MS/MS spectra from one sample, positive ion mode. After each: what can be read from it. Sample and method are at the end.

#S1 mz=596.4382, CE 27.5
strong (>30%): 89.060 [C4H9O2+] 133.086 [C6H13O3+] 135.117
medium (5-30%): 83.086 [C6H11+] 95.086 [C7H11+] 107.086 [C8H11+] 121.102 149.118 149.133 177.112 [C8H17O4+] 191.180 [C14H23+] 195.123 [C8H19O5+] 239.149 [C10H23O6+] 283.175 [C12H27O7+]
Interpretation: Tentative composition C30H62NO10+. Estimated probability 0.52. It comes off at 1.6 min.

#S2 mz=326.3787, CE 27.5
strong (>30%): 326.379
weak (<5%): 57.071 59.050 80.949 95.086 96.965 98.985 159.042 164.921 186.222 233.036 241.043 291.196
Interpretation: Tentative composition C22H48N+. It comes off at 1.7 min.

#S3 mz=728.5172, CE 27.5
strong (>30%): 89.060 [C4H9O2+] 133.086 [C6H13O3+] 135.117
medium (5-30%): 69.071 [C5H9+] 83.086 [C6H11+] 107.086 [C8H11+] 109.102 [C8H13+] 121.102 149.118 149.133 177.113 [C8H17O4+] 191.180 [C14H23+] 239.149 [C10H23O6+] 283.176 [C12H27O7+]
Interpretation: Tentative composition C36H74NO13+. This spectrum alone may not be enough to confirm it. Estimated probability 0.81. It comes off at 1.8 min.
Structure candidates for C36H70O13 [M+NH4]+, most likely first: CCCCCCCCCC(=O)OCCOCCOCCOCCOCCOCCOCCOCCOCCOCCOC(=O)CCCCC, p=12% | CCCCC(CC)C(=O)OCCOCCOCCOCCOCCOCCOCCOCCOCCOCCOC(=O)C(CC)CCCC, p=8% | CCCCCCCC(=O)OCCOCCOCCOCCOCCOCCOCCOCCOCCOCCOC(=O)C(CC)CCCC, p=4% | not listed, p=76%

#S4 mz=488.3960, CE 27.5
strong (>30%): 57.071 [C4H9+] 89.060 127.112 [C8H15O+] 313.274 [C19H37O3+] 327.253
medium (5-30%): 80.948 95.086 [C7H11+] 96.964 109.102 [C8H13+] 145.123 [C8H17O2+] 164.921 215.128 [C11H19O4+] 294.879 453.357
Interpretation: The ion is C27H54NO6+. Likely class: Glycerolipids. Estimated probability 1.00. It comes off at 1.7 min.

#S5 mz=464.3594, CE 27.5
strong (>30%): 89.060 133.086 135.117 191.180 [C14H23+] 239.149 [C10H23O6+]
medium (5-30%): 83.086 [C6H11+] 95.086 [C7H11+] 107.086 [C8H11+] 109.102 [C8H13+] 121.102 151.097 [C6H15O4+] 153.128 [C10H17O+] 195.123 [C8H19O5+] 215.128 [C11H19O4+]
Interpretation: Tentative composition C24H50NO7+. This spectrum alone may not be enough to confirm it. Estimated probability 0.81. It comes off at 1.7 min.
Structure candidates for C24H46O7 [M+NH4]+, most likely first: Tetraethylene glycol di(2-ethylhexanoate), CCCCC(CC)C(=O)OCCOCCOCCOCCOC(=O)C(CC)CCCC, p=48% | 2-[2-[2-(2-octanoyloxyethoxy)ethoxy]ethoxy]ethyl octanoate, CCCCCCCC(=O)OCCOCCOCCOCCOC(=O)CCCCCCC, p=3% | not listed, p=49%

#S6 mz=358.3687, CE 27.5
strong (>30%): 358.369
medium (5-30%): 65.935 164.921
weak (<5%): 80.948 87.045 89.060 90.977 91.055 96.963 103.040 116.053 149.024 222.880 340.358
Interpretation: Tentative composition C22H48NO2+. The spectrum may be mixed. It comes off at 1.7 min.

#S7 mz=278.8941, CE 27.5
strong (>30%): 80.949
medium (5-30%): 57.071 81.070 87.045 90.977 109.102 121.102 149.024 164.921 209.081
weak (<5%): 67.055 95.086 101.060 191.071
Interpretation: No annotation. The spectrum may be mixed. It comes off at 1.5 min.

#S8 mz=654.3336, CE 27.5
strong (>30%): 339.290 [C21H39O3+] 581.244 [C29H43O8P2+ (loss of C4H11N)]
medium (5-30%): 57.071 [C4H9+] 81.071 [C6H9+] 83.086 [C6H11+] 95.086 [C7H11+] 96.964 109.102 [C8H13+] 135.117 337.274 393.086 525.181 581.201 637.306 [C33H51O8P2+ (loss of NH3)]
Interpretation: Tentative composition C33H54NO8P2+. This spectrum alone may not be enough to confirm it. Estimated probability 0.68. It comes off at 1.7 min.
Structure candidates for C33H50O8P2 [M+NH4]+, most likely first: CC(C)(C)c1ccc(OP2(=O)OCC3(CO2)COP(=O)(Oc2ccc(C(C)(C)C)cc2C(C)(C)C)OC3)c(C(C)(C)C)c1, p=34% | not listed, p=66%

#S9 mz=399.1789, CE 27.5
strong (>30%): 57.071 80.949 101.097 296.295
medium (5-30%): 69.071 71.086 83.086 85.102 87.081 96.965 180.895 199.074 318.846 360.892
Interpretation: The ion is C18H32KO7+. Another ion of the same compound would help confirm this. Much of the strong signal is not assigned to this ion. It comes off at 1.7 min.

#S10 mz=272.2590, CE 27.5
strong (>30%): 272.259 [C16H34NO2+ (precursor)]
medium (5-30%): 58.066 [C3H8N+] 104.071 [C4H10NO2+]
weak (<5%): 57.071 [C4H9+] 71.086 [C5H11+] 81.071 83.086 [C6H11+] 85.102 [C6H13+] 95.086 [C7H11+] 96.965 212.165 237.185 254.211 254.247
Interpretation: Tentatively 2-(Dodecyldimethylammonio)acetate, CCCCCCCCCCCC[N+](C)(C)CC(=O)[O-] or a related isomer (C16H33NO2, [M+H]+). Likely class: Carboxylic acids and derivatives. Estimated probability 0.68. It comes off at 1.6 min.
Structure candidates for C16H33NO2 [M+H]+, most likely first: 2-(Dodecyldimethylammonio)acetate, CCCCCCCCCCCC[N+](C)(C)CC(=O)[O-], p=68% | not listed, p=32%

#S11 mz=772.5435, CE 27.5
strong (>30%): 89.060 [C4H9O2+] 133.086 [C6H13O3+] 135.117
medium (5-30%): 83.086 [C6H11+] 93.071 [C7H9+] 107.086 [C8H11+] 109.102 [C8H13+] 121.102 149.118 149.133 177.112 [C8H17O4+] 191.180 [C14H23+] 239.150 [C10H23O6+] 283.176 [C12H27O7+]
Interpretation: Tentative composition C38H78NO14+. This spectrum alone may not be enough to confirm it. Estimated probability 0.80. It comes off at 1.6 min.

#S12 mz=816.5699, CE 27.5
strong (>30%): 89.060 [C4H9O2+] 133.086 [C6H13O3+] 135.117
medium (5-30%): 83.086 [C6H11+] 87.045 [C4H7O2+] 93.070 [C7H9+] 107.071 [C4H11O3+] 107.086 [C8H11+] 109.102 [C8H13+] 121.102 149.118 149.133 177.113 [C8H17O4+] 191.180 [C14H23+]
Interpretation: Tentative composition C40H82NO15+. This spectrum alone may not be enough to confirm it. Estimated probability 0.83. It comes off at 1.7 min.
Structure candidates for C40H78O15 [M+NH4]+, most likely first: CCCCCCCC(=O)OCCOCCOCCOCCOCCOCCOCCOCCOCCOCCOCCOCCOC(=O)CCCCCCC, p=31% | CCCCCCCCCC(=O)OCCOCCOCCOCCOCCOCCOCCOCCOCCOCCOCCOCCOC(=O)CCCCC, p=8% | CCCCC(CC)C(=O)OCCOCCOCCOCCOCCOCCOCCOCCOCCOCCOCCOCCOC(=O)C(CC)CCCC, p=8% | CCCCCCCC(=O)OCCOCCOCCOCCOCCOCCOCCOCCOCCOCCOCCOCCOC(=O)C(CC)CCCC, p=6% | not listed, p=47%

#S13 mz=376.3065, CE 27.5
strong (>30%): 95.086 [C7H11+] 135.117 164.921
medium (5-30%): 80.948 83.086 [C6H11+] 89.060 96.963 107.086 [C8H11+] 109.102 [C8H13+] 121.102 151.097 [C6H15O4+] 153.128 [C10H17O+] 191.180 [C14H23+] 222.880
Interpretation: Tentative composition C20H42NO5+. Estimated probability 0.67. It comes off at 1.7 min.

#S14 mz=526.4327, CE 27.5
strong (>30%): 89.060 133.086
medium (5-30%): 57.071 [C4H9+] 71.086 [C5H11+] 80.949 82.945 85.102 [C6H13+] 96.962 96.965 149.118 164.921 177.112 270.913 327.202 [C14H31O8+]
Interpretation: Ion C27H60NO8+, likely [M+NH4]+ of C27H56O8; structure open. Likely class: Organooxygen compounds. Estimated probability 0.87. It comes off at 1.7 min.
Structure candidates for C27H56O8 [M+NH4]+, most likely first: CCCCCCCCCCCCCOCCOCCOCCOCCOCCOCCOCCO, p=13% | CC(C)CCCCCCCCCCOCCOCCOCCOCCOCCOCCOCCO, p=7% | CCCCCCCCCCCC(C)OCCOCCOCCOCCOCCOCCOCCO (in silico), p=4% | not listed, p=76%

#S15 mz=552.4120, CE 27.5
strong (>30%): 89.060 [C4H9O2+] 133.086 [C6H13O3+] 135.117
medium (5-30%): 83.086 [C6H11+] 95.086 [C7H11+] 107.086 [C8H11+] 121.102 149.118 149.133 177.112 [C8H17O4+] 191.180 [C14H23+] 195.123 [C8H19O5+] 239.149 [C10H23O6+] 283.176 [C12H27O7+]
Interpretation: Tentative composition C28H58NO9+. Estimated probability 0.64. It comes off at 1.7 min.

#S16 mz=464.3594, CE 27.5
strong (>30%): 89.060 133.086 135.117 239.149 [C10H23O6+]
medium (5-30%): 83.086 [C6H11+] 95.086 [C7H11+] 107.086 [C8H11+] 109.102 [C8H13+] 121.102 149.133 151.097 [C6H15O4+] 153.128 [C10H17O+] 191.180 [C14H23+] 195.123 [C8H19O5+]
Interpretation: Tentative composition C24H50NO7+. This spectrum alone may not be enough to confirm it. Estimated probability 0.81. It comes off at 1.5 min.
Structure candidates for C24H46O7 [M+NH4]+, most likely first: Tetraethylene glycol di(2-ethylhexanoate), CCCCC(CC)C(=O)OCCOCCOCCOCCOC(=O)C(CC)CCCC, p=48% | 2-[2-[2-(2-octanoyloxyethoxy)ethoxy]ethoxy]ethyl octanoate, CCCCCCCC(=O)OCCOCCOCCOCCOC(=O)CCCCCCC, p=3% | not listed, p=49%

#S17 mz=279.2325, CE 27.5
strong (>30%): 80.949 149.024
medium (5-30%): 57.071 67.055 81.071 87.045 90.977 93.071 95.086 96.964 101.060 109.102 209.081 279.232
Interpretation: The ion is C18H31O2+. Much of the strong signal is not assigned to this ion. The spectrum may be mixed. It comes off at 1.7 min.

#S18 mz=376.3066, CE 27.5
strong (>30%): 95.086 [C7H11+] 135.117 151.097 [C6H15O4+] 164.921
medium (5-30%): 57.071 [C4H9+] 83.086 [C6H11+] 89.060 96.964 107.086 [C8H11+] 109.102 [C8H13+] 121.102 153.128 [C10H17O+] 191.180 [C14H23+] 222.880
Interpretation: Tentative composition C20H42NO5+. Estimated probability 0.67. It comes off at 1.5 min.

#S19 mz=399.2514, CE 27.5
strong (>30%): 57.071 [C4H9+ (piece *CCCC)] 80.949 83.086 [C6H11+] 101.097 [C6H13O+ (piece *CCOCCCC)] 199.073 [C6H16O5P+] 296.296
medium (5-30%): 55.055 [C4H7+] 69.071 [C5H9+] 87.081 [C5H11O+ (piece *COCCCC)] 98.985 [H4O4P+] 119.107 [C6H15O2+ (piece *OCCOCCCC)] 143.011 [C2H8O5P+] 299.163 [C12H28O6P+ (piece *OP(=O)(OCCOCCCC)OCCOCCCC)] 360.893
Interpretation: Likely Tri(butoxyethyl)phosphate, CCCCOCCOP(=O)(OCCOCCCC)OCCOCCCC (C18H39O7P, [M+H]+). Likely class: Organic phosphoric acids and derivatives. Estimated probability 0.82. The spectrum may be mixed. It comes off at 1.8 min.
Structure candidates for C18H39O7P [M+H]+, most likely first: Tri(butoxyethyl)phosphate, CCCCOCCOP(=O)(OCCOCCCC)OCCOCCCC, p=82% | not listed, p=18%

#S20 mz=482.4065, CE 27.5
strong (>30%): 89.060 133.086
medium (5-30%): 57.071 [C4H9+] 71.086 [C5H11+] 80.948 85.102 [C6H13+] 90.977 96.965 107.071 [C4H11O3+] 149.117 177.112 195.123 220.935 283.175
Interpretation: Ion C25H56NO7+, likely [M+NH4]+ of C25H52O7; structure open. Estimated probability 0.88. It comes off at 1.6 min.
Structure candidates for C25H52O7 [M+NH4]+, most likely first: CCCCCCCCCCCCCOCCOCCOCCOCCOCCOCCO, p=23% | CCCCCCCCCCCC(C)OCCOCCOCCOCCOCCOCCO (in silico), p=6% | not listed, p=71%

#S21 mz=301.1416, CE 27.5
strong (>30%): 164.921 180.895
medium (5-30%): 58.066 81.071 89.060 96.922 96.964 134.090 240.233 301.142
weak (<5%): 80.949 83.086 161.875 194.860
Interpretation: The ion is C16H22NaO4+. Another ion of the same compound would help confirm this. Much of the strong signal is not assigned to this ion. It comes off at 1.7 min.

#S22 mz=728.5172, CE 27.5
strong (>30%): 89.060 [C4H9O2+] 133.086 [C6H13O3+] 135.117
medium (5-30%): 69.071 [C5H9+] 83.086 [C6H11+] 93.071 [C7H9+] 95.086 [C7H11+] 107.086 [C8H11+] 121.102 149.118 149.133 177.112 [C8H17O4+] 191.180 [C14H23+] 239.150 [C10H23O6+]
Interpretation: Tentative composition C36H74NO13+. This spectrum alone may not be enough to confirm it. Estimated probability 0.81. It comes off at 1.6 min.
Structure candidates for C36H70O13 [M+NH4]+, most likely first: CCCCCCCCCC(=O)OCCOCCOCCOCCOCCOCCOCCOCCOCCOCCOC(=O)CCCCC, p=12% | CCCCC(CC)C(=O)OCCOCCOCCOCCOCCOCCOCCOCCOCCOCCOC(=O)C(CC)CCCC, p=8% | CCCCCCCC(=O)OCCOCCOCCOCCOCCOCCOCCOCCOCCOCCOC(=O)C(CC)CCCC, p=4% | not listed, p=76%

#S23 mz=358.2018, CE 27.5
strong (>30%): 66.011 [C4H2O+•] 91.055 [C7H7+] 149.024 [C8H5O3+]
medium (5-30%): 57.071 [C4H9+] 66.009 [C4H2O+•] 80.948 87.045 [C4H7O2+] 89.060 90.977 96.962 96.966 103.040 [C4H7O3+] 191.071 [C11H11O3+] 340.358
Interpretation: Tentative composition C21H28NO4+. Estimated probability 0.80. It comes off at 1.6 min.

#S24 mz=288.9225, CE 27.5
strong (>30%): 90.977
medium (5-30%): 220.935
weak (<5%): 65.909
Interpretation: Likely inorganic or metal-containing ion. Estimated probability 0.80. It comes off at 1.6 min.

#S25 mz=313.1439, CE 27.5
strong (>30%): 91.055 [C7H7+] 149.024 [C8H5O3+]
medium (5-30%): 57.071 [C4H9+] 69.071 [C5H9+] 71.086 [C5H11+] 81.071 [C6H9+] 83.086 [C6H11+] 85.102 [C6H13+] 95.086 [C7H11+] 96.965 97.102 [C7H13+] 109.102 [C8H13+] 191.071 [C11H11O3+] 209.081 [C11H13O4+]
Interpretation: [M+H]+ of C19H20O4; probably Benzyl butyl phthalate, CCCCOC(=O)c1ccccc1C(=O)OCc1ccccc1 or a near isomer. Likely class: Benzene and substituted derivatives. Estimated probability 0.81. The spectrum may be mixed. It comes off at 1.8 min.
Structure candidates for C19H20O4 [M+H]+, most likely first: Benzyl butyl phthalate, CCCCOC(=O)c1ccccc1C(=O)OCc1ccccc1, p=17% | not listed, p=83%

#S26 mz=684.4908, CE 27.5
strong (>30%): 89.060 [C4H9O2+] 133.086 [C6H13O3+] 135.117
medium (5-30%): 69.071 [C5H9+] 83.086 [C6H11+] 95.086 [C7H11+] 107.086 [C8H11+] 109.102 [C8H13+] 121.102 149.118 149.133 177.113 [C8H17O4+] 191.180 [C14H23+] 239.149 [C10H23O6+]
Interpretation: Ion C34H70NO12+, likely [M+NH4]+ of C34H66O12; structure open. Estimated probability 0.70. It comes off at 1.6 min.
Structure candidates for C34H66O12 [M+NH4]+, most likely first: CC(C)CC(C)(C#CC(C)(CC(C)C)OCCOCCOCCOCCOCCO)OCCOCCOCCOCCOCCO, p=35% | not listed, p=65%

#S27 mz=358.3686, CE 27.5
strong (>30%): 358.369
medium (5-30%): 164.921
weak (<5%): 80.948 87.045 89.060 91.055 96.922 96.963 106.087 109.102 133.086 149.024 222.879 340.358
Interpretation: The ion is C22H48NO2+. A better scan would help confirm this. It comes off at 1.6 min.

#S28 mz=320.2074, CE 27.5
strong (>30%): 71.050 [C4H7O+] 215.128 [C11H19O4+]
medium (5-30%): 56.994 57.071 [C4H9+] 59.941 80.949 89.060 [C4H9O2+] 96.963 116.110 170.979 198.896 216.908 258.954 268.844
Interpretation: [M+NH4]+ of C15H26O6; best candidate, uncertain: Tributyrin (C4:0), CCCC(=O)OCC(COC(=O)CCC)OC(=O)CCC. Likely class: Glycerolipids. A better scan would help confirm this. Estimated probability 0.63. It comes off at 1.5 min.
Structure candidates for C15H26O6 [M+NH4]+, most likely first: Tributyrin (C4:0), CCCC(=O)OCC(COC(=O)CCC)OC(=O)CCC, p=63% | 2,3-bis(2-methylpropanoyloxy)propyl 2-methylpropanoate, CC(C)C(=O)OCC(COC(=O)C(C)C)OC(=O)C(C)C, p=7% | not listed, p=30%

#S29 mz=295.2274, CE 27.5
strong (>30%): 164.921
medium (5-30%): 57.071 [C4H9+] 59.050 [C3H7O+] 80.949 81.071 [C6H9+] 83.086 [C6H11+] 90.977 96.922 109.065 [C7H9O+] 119.086 [C9H11+] 137.060 [C8H9O2+] 167.143 [C11H19O+] 222.121 277.217 [C18H29O2+ (loss of H2O)]
Interpretation: Ion C18H31O3+, likely [M+H]+ of C18H30O3; structure open. Estimated probability 0.76. The spectrum may be mixed. It comes off at 1.7 min.

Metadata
Source: Homo sapiens
MS platform: Thermo Q Exactive Orbitrap
Clinical group: healthy
Material: adipose tissue
Extract: hexane phase (neutral lipids)
Run details: chromatography: Reversed phase; Thermo Accucore C18 (150 x 2.1mm,2.6um); sample source: Abdominal WAT
Data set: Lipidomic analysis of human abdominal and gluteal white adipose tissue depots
